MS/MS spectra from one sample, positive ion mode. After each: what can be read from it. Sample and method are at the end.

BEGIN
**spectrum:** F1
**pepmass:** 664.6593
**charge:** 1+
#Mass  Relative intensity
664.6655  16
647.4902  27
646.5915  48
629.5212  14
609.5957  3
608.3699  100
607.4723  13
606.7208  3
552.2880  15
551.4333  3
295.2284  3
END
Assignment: Tentative composition C43H86NO3+. A better scan would help confirm this. Some main peaks are unassigned, so the spectrum may be mixed. Retention time: 1537 s.

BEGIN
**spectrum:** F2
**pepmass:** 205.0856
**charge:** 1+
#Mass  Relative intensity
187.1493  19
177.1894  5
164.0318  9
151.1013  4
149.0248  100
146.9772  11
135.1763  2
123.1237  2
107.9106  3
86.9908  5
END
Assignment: Tentative composition C12H13O3+. Some main peaks are unassigned, so the spectrum may be mixed. Retention time: 1540 s.

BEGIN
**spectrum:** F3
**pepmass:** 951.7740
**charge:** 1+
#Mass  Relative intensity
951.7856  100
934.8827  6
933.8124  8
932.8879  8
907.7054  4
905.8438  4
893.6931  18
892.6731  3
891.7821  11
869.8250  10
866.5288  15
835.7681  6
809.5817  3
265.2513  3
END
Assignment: Tentative composition C59H103N2O7+. This ion alone may not settle the call. Retention time: 1550 s.

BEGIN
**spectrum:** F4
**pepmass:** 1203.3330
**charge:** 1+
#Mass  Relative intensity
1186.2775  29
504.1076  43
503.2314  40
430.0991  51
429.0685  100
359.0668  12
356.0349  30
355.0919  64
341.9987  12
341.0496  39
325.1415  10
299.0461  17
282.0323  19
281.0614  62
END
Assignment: Reads as siloxane background ion. A better scan would help confirm this. Retention time: 1553 s.

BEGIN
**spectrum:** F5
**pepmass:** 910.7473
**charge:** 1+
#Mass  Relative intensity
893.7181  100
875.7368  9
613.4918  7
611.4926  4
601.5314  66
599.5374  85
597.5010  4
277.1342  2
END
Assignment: Tentative composition C57H100NO7+. A better scan would help confirm this. Retention time: 1554 s.

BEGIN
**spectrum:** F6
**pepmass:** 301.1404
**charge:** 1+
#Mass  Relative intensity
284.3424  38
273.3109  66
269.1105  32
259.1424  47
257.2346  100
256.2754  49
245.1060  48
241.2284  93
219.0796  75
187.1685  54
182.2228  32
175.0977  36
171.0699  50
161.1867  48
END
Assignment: Tentative composition C16H22NaO4+. A better scan would help confirm this. Retention time: 1555 s.

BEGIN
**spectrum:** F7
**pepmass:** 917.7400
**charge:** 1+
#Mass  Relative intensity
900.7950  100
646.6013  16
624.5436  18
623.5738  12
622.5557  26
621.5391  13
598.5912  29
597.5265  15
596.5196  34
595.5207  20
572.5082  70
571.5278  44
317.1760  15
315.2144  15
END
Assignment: Tentative composition C59H98NO6+. What was isolated is the M+1 isotope of that ion. Retention time: 1560 s.

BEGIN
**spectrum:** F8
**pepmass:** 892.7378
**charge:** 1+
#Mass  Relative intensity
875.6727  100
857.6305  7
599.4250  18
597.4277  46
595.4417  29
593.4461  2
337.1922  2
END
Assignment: Tentative composition C57H98NO6+. A better scan would help confirm this. Some main peaks are unassigned, so the spectrum may be mixed. Retention time: 1563 s.

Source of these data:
Sample origin: Homo sapiens
Mass spectrometer: LTQ Velos ETD
Method: LC-MS/MS lipidomics positive mode
Material: blood plasma
Clinical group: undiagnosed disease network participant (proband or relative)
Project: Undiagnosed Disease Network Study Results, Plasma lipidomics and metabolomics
